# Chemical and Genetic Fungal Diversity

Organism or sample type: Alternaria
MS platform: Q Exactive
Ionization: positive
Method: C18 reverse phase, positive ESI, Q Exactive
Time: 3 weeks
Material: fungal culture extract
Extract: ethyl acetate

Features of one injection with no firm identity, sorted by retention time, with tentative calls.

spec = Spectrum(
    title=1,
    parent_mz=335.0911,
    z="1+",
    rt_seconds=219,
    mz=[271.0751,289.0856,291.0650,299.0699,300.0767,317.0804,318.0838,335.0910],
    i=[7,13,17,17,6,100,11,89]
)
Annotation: Ion C20H15O5+, likely [M+H]+ of C20H14O5; structure open. Estimated probability 0.88.
Peaks:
- 271.0751 C19H11O2+ (CH2O2 + H2O lost)
- 289.0856 C19H13O3+ (CH2O2 lost)
- 291.0650 C18H11O4+ (C2H4O lost)
- 299.0699 C20H11O3+ (2 H2O lost)
- 317.0804 C20H13O4+ (H2O lost)
- 335.0910 precursor
Chance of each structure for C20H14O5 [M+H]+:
- 13% O=C1C=Cc2c3c4c(c(O)ccc4c4ccc(O)c1c24)C(O)CC3O (in silico)
- 4% O=C1CC2C(=C3c4c2ccc(O)c4C(=O)CC3O)c2cccc(O)c21 (in silico)
- 83% none of these

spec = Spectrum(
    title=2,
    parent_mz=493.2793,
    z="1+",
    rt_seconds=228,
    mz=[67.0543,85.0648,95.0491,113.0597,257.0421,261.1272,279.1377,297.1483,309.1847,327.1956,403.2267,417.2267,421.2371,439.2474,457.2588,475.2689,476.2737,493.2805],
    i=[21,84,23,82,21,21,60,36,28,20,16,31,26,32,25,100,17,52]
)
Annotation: Ion C27H41O8+, likely [M+H]+ of C27H40O8; structure open. Estimated probability 0.84.
Peaks:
- 67.0543 C5H7+
- 85.0648 C5H9O+
- 95.0491 C6H7O+
- 113.0597 C6H9O2+
- 261.1272 C19H17O+
- 327.1956 C21H27O3+ (C6H14O5 lost)
- 403.2267 C27H31O3+ (H10O5 lost)
- 417.2267 C24H33O6+ (C3H8O2 lost)
- 421.2371 C27H33O4+ (H8O4 lost)
- 439.2474 C27H35O5+ (3 H2O lost)
- 457.2588 C27H37O6+ (2 H2O lost)
- 475.2689 C27H39O7+ (H2O lost)
- 493.2805 precursor

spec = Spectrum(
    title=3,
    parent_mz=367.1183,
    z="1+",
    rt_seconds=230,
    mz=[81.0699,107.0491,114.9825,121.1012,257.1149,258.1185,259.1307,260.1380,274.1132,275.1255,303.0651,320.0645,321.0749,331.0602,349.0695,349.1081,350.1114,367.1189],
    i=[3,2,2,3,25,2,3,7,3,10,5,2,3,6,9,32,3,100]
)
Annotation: Ion formula C21H19O6+; adduct and structure open. A better scan would help confirm this.

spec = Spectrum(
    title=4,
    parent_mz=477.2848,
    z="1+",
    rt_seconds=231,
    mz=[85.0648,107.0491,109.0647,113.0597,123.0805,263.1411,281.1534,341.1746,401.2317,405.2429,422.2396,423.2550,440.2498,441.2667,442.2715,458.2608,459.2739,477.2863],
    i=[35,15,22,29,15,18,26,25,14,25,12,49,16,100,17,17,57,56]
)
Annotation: Ion formula C27H41O7+; adduct and structure open.

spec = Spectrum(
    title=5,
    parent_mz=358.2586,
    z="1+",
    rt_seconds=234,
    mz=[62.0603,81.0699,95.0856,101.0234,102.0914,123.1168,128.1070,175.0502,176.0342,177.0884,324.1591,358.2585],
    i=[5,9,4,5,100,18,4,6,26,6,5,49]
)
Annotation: Best ion formula, uncertain: C19H36NO5+. Estimated probability 0.61.
Peaks:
- 62.0603 C2H8NO+
- 81.0699 C6H9+
- 95.0856 C7H11+
- 101.0234 C4H5O3+
- 102.0914 C5H12NO+
- 123.1168 C9H15+
- 128.1070 C7H14NO+
- 358.2585 precursor
Chance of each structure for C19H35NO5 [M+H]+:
- 12% CCCCOC(=O)CCC(=O)OC1CC(C)(C)N(CCO)C(C)(C)C1 (in silico)
- 88% none of these

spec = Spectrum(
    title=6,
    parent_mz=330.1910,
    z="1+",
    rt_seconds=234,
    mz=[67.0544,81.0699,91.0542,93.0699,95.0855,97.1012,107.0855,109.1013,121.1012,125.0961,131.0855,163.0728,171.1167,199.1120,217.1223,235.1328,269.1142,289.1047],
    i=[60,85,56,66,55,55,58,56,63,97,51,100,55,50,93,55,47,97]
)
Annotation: Ion C16H28NO6+, likely [M+NH4]+ of C16H24O6; structure open. Estimated probability 0.94.
Peaks:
- 67.0544 C5H7+
- 81.0699 C6H9+
- 91.0542 C7H7+
- 93.0699 C7H9+
- 95.0855 C7H11+
- 97.1012 C7H13+
- 107.0855 C8H11+
- 109.1013 C8H13+
- 125.0961 C8H13O+
- 131.0855 C10H11+ (C6H17NO6 lost)
- 171.1167 C13H15+ (C3H13NO6 lost)
- 199.1120 C14H15O+ (C2H13NO5 lost)
- 217.1223 C14H17O2+ (C2H11NO4 lost)
- 235.1328 C14H19O3+ (C2H9NO3 lost)

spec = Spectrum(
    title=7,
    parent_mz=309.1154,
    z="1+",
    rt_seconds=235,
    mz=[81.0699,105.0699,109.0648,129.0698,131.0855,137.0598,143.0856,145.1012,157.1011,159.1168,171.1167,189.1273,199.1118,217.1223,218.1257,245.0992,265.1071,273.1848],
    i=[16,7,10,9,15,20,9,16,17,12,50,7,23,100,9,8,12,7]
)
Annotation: Best ion formula, uncertain: C16H21O4S+. Estimated probability 0.78.
Peaks:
- 81.0699 C6H9+
- 105.0699 C8H9+
- 109.0648 C7H9O+
- 129.0698 C10H9+ (C6H12O4S lost)
- 131.0855 C10H11+ (C6H10O4S lost)
- 137.0598 C8H9O2+ (C8H12O2S lost)
- 143.0856 C11H11+ (C5H10O4S lost)
- 145.1012 C11H13+ (C5H8O4S lost)
- 157.1011 C12H13+ (C4H8O4S lost)
- 159.1168 C12H15+ (C4H6O4S lost)
- 171.1167 C13H15+ (C3H6O4S lost)
- 189.1273 C13H17O+ (C3H4O3S lost)
- 199.1118 C14H15O+ (C2H6O3S lost)
- 217.1223 C14H17O2+ (C2H4O2S lost)
- 245.0992 C15H17OS+ (CH2O2 + H2O lost)

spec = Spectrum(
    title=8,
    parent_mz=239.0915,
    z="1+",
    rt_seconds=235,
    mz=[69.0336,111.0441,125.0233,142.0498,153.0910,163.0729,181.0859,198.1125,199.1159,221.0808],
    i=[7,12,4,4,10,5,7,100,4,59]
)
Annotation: Ion C12H15O5+, likely [M+H]+ of C12H14O5; structure open. Much of the strong signal is not assigned to this ion.

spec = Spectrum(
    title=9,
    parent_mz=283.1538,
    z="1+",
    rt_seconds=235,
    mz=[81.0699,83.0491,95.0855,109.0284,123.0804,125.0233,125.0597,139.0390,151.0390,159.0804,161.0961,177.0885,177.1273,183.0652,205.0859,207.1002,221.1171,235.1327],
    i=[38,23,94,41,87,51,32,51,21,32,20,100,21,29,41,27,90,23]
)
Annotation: Ion C15H23O5+, likely [M+H]+ of C15H22O5; structure open. Estimated probability 0.95.
Peaks:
- 81.0699 C6H9+
- 83.0491 C5H7O+
- 95.0855 C7H11+ (C8H12O5 lost)
- 109.0284 C6H5O2+ (C9H18O3 lost)
- 123.0804 C8H11O+ (C7H12O4 lost)
- 125.0233 C6H5O3+ (C9H18O2 lost)
- 125.0597 C7H9O2+ (C8H14O3 lost)
- 139.0390 C7H7O3+ (C8H16O2 lost)
- 151.0390 C8H7O3+ (C7H16O2 lost)
- 161.0961 C11H13O+ (C4H10O4 lost)
- 177.1273 C12H17O+ (C3H6O4 lost)
- 183.0652 C9H11O4+ (C6H12O lost)
- 205.0859 C12H13O3+ (C3H10O2 lost)
- 221.1171 C13H17O3+ (C2H6O2 lost)
- 235.1327 C14H19O3+ (CH4O2 lost)

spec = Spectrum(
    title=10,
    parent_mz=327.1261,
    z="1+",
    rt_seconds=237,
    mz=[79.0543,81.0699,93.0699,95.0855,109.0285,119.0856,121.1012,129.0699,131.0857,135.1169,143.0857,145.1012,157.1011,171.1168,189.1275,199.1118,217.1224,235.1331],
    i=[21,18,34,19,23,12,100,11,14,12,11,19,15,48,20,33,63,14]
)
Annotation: Best ion formula, uncertain: C16H23O5S+. Estimated probability 0.78.
Peaks:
- 79.0543 C6H7+
- 81.0699 C6H9+
- 93.0699 C7H9+
- 95.0855 C7H11+
- 109.0285 C6H5O2+
- 119.0856 C9H11+
- 129.0699 C10H9+ (C6H14O5S lost)
- 131.0857 C10H11+ (C6H12O5S lost)
- 143.0857 C11H11+ (C5H12O5S lost)
- 145.1012 C11H13+ (C5H10O5S lost)
- 157.1011 C12H13+ (C4H10O5S lost)
- 171.1168 C13H15+ (C3H8O5S lost)
- 189.1275 C13H17O+ (C3H6O4S lost)
- 199.1118 C14H15O+ (C2H8O4S lost)
- 217.1224 C14H17O2+ (C2H6O3S lost)
- 235.1331 C14H19O3+ (C2H4O2S lost)

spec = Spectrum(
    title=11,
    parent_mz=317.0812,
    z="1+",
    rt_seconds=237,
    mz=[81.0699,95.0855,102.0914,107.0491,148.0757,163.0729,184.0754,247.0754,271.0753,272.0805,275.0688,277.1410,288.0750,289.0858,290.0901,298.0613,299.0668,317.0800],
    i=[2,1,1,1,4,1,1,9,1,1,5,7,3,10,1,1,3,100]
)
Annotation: Neutral losses: CO to 289.0858, CH2O2 to 271.0753. Small ions: 107.0491 C7H7O+, 102.0914 C5H12NO+, 95.0855 C7H11+, 81.0699 C6H9+. No formula scored well. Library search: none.

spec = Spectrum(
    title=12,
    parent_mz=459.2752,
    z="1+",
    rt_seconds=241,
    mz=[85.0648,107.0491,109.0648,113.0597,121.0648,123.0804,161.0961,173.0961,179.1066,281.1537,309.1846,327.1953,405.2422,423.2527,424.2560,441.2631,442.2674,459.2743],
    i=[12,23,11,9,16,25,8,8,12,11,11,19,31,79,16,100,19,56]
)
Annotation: Ion C27H39O6+, likely [M+H]+ of C27H38O6; structure open. Estimated probability 0.71.
Peaks:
- 85.0648 C5H9O+
- 107.0491 C7H7O+
- 109.0648 C7H9O+
- 113.0597 C6H9O2+
- 121.0648 C8H9O+
- 123.0804 C8H11O+
- 161.0961 C11H13O+
- 173.0961 C12H13O+
- 179.1066 C11H15O2+
- 281.1537 C19H21O2+ (C8H18O4 lost)
- 309.1846 C21H25O2+ (C6H14O4 lost)
- 327.1953 C21H27O3+ (C6H12O3 lost)
- 405.2422 C27H33O3+ (3 H2O lost)
- 423.2527 C27H35O4+ (2 H2O lost)
- 441.2631 C27H37O5+ (H2O lost)
- 459.2743 precursor

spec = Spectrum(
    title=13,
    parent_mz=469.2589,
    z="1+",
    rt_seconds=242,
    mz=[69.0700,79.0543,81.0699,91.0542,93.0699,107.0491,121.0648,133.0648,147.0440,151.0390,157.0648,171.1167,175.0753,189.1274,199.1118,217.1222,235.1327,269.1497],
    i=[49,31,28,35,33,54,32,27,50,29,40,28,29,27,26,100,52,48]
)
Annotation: Best ion formula, uncertain: C28H37O6+. Estimated probability 0.63.
Peaks:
- 69.0700 C5H9+
- 79.0543 C6H7+
- 81.0699 C6H9+
- 91.0542 C7H7+
- 93.0699 C7H9+
- 107.0491 C7H7O+
- 121.0648 C8H9O+
- 133.0648 C9H9O+
- 147.0440 C9H7O2+
- 151.0390 C8H7O3+
- 157.0648 C11H9O+
- 171.1167 C13H15+
- 175.0753 C11H11O2+
- 189.1274 C13H17O+
- 199.1118 C14H15O+
- 217.1222 C14H17O2+
- 235.1327 C14H19O3+

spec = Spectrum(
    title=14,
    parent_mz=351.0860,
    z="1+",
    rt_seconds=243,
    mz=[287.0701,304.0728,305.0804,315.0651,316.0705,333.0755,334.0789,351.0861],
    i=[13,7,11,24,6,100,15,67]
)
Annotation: Ion C20H15O6+, likely [M+H]+ of C20H14O6; structure open. Estimated probability 0.88.
Peaks:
- 287.0701 C19H11O3+ (CH2O2 + H2O lost)
- 305.0804 C19H13O4+ (CH2O2 lost)
- 315.0651 C20H11O4+ (2 H2O lost)
- 333.0755 C20H13O5+ (H2O lost)
- 351.0861 precursor
Chance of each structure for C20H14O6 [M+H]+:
- 23% 4,7,8,9,10-pentahydroxy-8,9-dihydro-7H-perylen-3-one, O=C1C=Cc2c3ccc(O)c4c3c(c3ccc(O)c1c23)C(O)C(O)C4O
- 20% Stemphyltoxin II, O=C1CCC2(O)c3c(ccc(O)c31)-c1ccc(O)c3c1C2C1OC1C3=O
- 16% Alteichin, O=C1CC(O)C2c3c(ccc(O)c31)-c1ccc(O)c3c1C2(O)C=CC3=O
- 41% none of these

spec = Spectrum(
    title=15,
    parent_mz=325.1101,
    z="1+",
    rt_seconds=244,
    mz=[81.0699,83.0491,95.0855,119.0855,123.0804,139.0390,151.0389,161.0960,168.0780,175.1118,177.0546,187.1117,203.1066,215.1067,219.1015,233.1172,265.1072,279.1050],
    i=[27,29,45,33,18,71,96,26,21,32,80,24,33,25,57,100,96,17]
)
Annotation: Best ion formula, uncertain: C16H21O5S+. Estimated probability 0.81.
Peaks:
- 81.0699 C6H9+
- 83.0491 C5H7O+
- 95.0855 C7H11+
- 119.0855 C9H11+
- 123.0804 C8H11O+
- 139.0390 C7H7O3+ (C9H14O2S lost)
- 151.0389 C8H7O3+ (C8H14O2S lost)
- 161.0960 C11H13O+ (C5H8O4S lost)
- 168.0780 C9H12O3+•
- 175.1118 C12H15O+ (C4H6O4S lost)
- 177.0546 C10H9O3+ (C6H12O2S lost)
- 187.1117 C13H15O+ (C3H6O4S lost)
- 203.1066 C13H15O2+ (C3H6O3S lost)
- 215.1067 C14H15O2+ (C2H6O3S lost)
- 219.1015 C13H15O3+ (C3H6O2S lost)
- 233.1172 C14H17O3+ (C2H4O2S lost)
- 265.1072 C14H17O5+ (C2H4S lost)
- 279.1050 C15H19O3S+ (CH2O2 lost)

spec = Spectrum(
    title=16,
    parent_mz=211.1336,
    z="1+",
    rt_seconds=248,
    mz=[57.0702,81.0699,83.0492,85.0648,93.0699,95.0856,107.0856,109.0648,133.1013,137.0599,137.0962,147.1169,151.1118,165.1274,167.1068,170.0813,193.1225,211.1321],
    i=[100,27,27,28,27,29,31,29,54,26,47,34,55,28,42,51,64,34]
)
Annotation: Neutral losses: H2O to 193.1225, CH2O2 to 165.1274, C2H4O2 to 151.1118. Small ions: 167.1068 C10H15O2+, 165.1274 C11H17O+, 151.1118 C10H15O+, 137.0962 C9H13O+, 137.0599 C8H9O2+, 109.0648 C7H9O+, 107.0856 C8H11+, 95.0856 C7H11+, 93.0699 C7H9+, 85.0648 C5H9O+, 83.0492 C5H7O+, 81.0699 C6H9+, 57.0702 C4H9+. No formula scored well. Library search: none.

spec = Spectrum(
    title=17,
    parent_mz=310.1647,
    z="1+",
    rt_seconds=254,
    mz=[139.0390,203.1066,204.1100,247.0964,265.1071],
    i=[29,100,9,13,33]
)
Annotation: Ion C16H24NO5+, likely [M+NH4]+ of C16H20O5; structure open. Estimated probability 0.86.
Peaks:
- 139.0390 C7H7O3+ (C9H17NO2 lost)
- 203.1066 C13H15O2+ (C3H9NO3 lost)
- 247.0964 C14H15O4+ (C2H9NO lost)
- 265.1071 C14H17O5+ (C2H7N lost)

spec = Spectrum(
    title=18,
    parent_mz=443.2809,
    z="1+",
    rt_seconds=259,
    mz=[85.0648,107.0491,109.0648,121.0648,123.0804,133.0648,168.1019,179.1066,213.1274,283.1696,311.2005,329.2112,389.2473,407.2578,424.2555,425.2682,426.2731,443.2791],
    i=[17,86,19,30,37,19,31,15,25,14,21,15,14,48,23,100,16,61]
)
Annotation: Best ion formula, uncertain: C27H39O5+. A better scan would help confirm this. Estimated probability 0.68.
Peaks:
- 85.0648 C5H9O+
- 107.0491 C7H7O+
- 109.0648 C7H9O+
- 121.0648 C8H9O+
- 123.0804 C8H11O+
- 133.0648 C9H9O+
- 179.1066 C11H15O2+
- 213.1274 C15H17O+
- 283.1696 C19H23O2+ (C8H16O3 lost)
- 311.2005 C21H27O2+ (C6H12O3 lost)
- 329.2112 C21H29O3+ (C6H10O2 lost)
- 389.2473 C27H33O2+ (3 H2O lost)
- 407.2578 C27H35O3+ (2 H2O lost)
- 425.2682 C27H37O4+ (H2O lost)
- 443.2791 precursor

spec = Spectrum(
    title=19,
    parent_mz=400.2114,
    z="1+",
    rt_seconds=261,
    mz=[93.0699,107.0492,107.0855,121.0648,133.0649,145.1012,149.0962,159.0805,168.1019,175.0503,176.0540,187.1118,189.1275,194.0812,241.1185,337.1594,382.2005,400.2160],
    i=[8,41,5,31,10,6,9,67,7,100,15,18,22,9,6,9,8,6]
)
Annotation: Best ion formula, uncertain: C23H30NO5+. Estimated probability 0.63.
Peaks:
- 93.0699 C7H9+
- 107.0492 C7H7O+
- 107.0855 C8H11+
- 121.0648 C8H9O+
- 133.0649 C9H9O+
- 145.1012 C11H13+
- 149.0962 C10H13O+
- 159.0805 C11H11O+
- 168.1019 C9H14NO2+
- 187.1118 C13H15O+
- 189.1275 C13H17O+
- 194.0812 C10H12NO3+
- 382.2005 C23H28NO4+ (H2O lost)
- 400.2160 precursor

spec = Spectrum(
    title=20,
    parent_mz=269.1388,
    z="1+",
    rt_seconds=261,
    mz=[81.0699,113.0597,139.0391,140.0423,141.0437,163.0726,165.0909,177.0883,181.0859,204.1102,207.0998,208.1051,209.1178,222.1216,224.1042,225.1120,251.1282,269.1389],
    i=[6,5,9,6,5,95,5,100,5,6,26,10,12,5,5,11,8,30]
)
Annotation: Ion formula C14H21O5+; adduct and structure open. A better scan would help confirm this. Much of the strong signal is not assigned to this ion.

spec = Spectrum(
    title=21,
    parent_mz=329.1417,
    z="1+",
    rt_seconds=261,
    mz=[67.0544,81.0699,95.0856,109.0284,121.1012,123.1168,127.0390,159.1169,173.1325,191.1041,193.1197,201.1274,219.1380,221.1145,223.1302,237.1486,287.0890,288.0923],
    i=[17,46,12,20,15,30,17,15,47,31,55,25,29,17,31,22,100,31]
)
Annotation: Small ions: 173.1325 C13H17+, 159.1169 C12H15+, 127.0390 C6H7O3+, 123.1168 C9H15+, 109.0284 C6H5O2+, 95.0856 C7H11+, 81.0699 C6H9+, 67.0544 C5H7+. No formula scored well. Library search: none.

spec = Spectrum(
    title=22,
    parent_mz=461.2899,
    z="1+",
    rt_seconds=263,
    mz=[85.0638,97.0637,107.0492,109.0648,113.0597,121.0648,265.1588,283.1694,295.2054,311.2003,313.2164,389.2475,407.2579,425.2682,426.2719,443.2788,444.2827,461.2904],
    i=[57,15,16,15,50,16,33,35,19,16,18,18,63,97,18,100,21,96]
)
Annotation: Ion C27H41O6+, likely [M+H]+ of C27H40O6; structure open. Estimated probability 0.75.
Peaks:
- 107.0492 C7H7O+
- 109.0648 C7H9O+
- 113.0597 C6H9O2+
- 121.0648 C8H9O+
- 283.1694 C19H23O2+ (C8H18O4 lost)
- 295.2054 C21H27O+ (C6H14O5 lost)
- 311.2003 C21H27O2+ (C6H14O4 lost)
- 313.2164 C21H29O2+ (C6H12O4 lost)
- 389.2475 C27H33O2+ (H8O4 lost)
- 407.2579 C27H35O3+ (3 H2O lost)
- 425.2682 C27H37O4+ (2 H2O lost)
- 443.2788 C27H39O5+ (H2O lost)
- 461.2904 precursor

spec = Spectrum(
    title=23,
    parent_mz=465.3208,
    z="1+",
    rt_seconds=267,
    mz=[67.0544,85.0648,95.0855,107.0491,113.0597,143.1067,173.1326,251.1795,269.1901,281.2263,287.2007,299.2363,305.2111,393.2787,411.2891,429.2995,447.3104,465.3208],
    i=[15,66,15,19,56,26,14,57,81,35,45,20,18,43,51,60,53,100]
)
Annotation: Ion C27H45O6+, likely [M+H]+ of C27H44O6; structure open. Estimated probability 0.83.
Peaks:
- 67.0544 C5H7+
- 85.0648 C5H9O+
- 95.0855 C7H11+
- 107.0491 C7H7O+
- 113.0597 C6H9O2+
- 143.1067 C8H15O2+
- 173.1326 C13H17+
- 251.1795 C19H23+
- 287.2007 C19H27O2+ (C8H18O4 lost)
- 299.2363 C21H31O+ (C6H14O5 lost)
- 305.2111 C19H29O3+ (C8H16O3 lost)
- 393.2787 C27H37O2+ (H8O4 lost)
- 411.2891 C27H39O3+ (3 H2O lost)
- 429.2995 C27H41O4+ (2 H2O lost)
- 447.3104 C27H43O5+ (H2O lost)
- 465.3208 precursor

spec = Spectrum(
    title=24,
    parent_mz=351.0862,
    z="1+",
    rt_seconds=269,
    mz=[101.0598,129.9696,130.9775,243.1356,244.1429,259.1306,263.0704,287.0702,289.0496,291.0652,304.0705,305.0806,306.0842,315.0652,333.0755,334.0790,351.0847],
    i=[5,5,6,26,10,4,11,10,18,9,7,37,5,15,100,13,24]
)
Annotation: Ion C20H15O6+, likely [M+H]+ of C20H14O6; structure open. Estimated probability 0.84.
Peaks:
- 263.0704 C17H11O3+ (C3H4O3 lost)
- 287.0702 C19H11O3+ (CH2O2 + H2O lost)
- 291.0652 C18H11O4+ (C2H4O2 lost)
- 305.0806 C19H13O4+ (CH2O2 lost)
- 315.0652 C20H11O4+ (2 H2O lost)
- 333.0755 C20H13O5+ (H2O lost)
- 351.0847 precursor
Chance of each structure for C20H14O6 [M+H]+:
- 15% Stemphyltoxin II, O=C1CCC2(O)c3c(ccc(O)c31)-c1ccc(O)c3c1C2C1OC1C3=O
- 11% Alteichin, O=C1CC(O)C2c3c(ccc(O)c31)-c1ccc(O)c3c1C2(O)C=CC3=O
- 6% O=C1CCc2c3c4c(c(O)ccc4c4ccc(O)c1c24)C(=O)C(O)C3O
- 68% none of these

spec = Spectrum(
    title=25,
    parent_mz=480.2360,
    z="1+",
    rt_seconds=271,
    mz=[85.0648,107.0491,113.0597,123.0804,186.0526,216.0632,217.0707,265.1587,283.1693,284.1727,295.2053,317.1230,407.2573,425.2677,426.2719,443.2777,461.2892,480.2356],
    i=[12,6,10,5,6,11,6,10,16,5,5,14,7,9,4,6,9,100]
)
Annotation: Small ions: 123.0804 C8H11O+, 113.0597 C6H9O2+, 107.0491 C7H7O+, 85.0648 C5H9O+. No formula scored well. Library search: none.
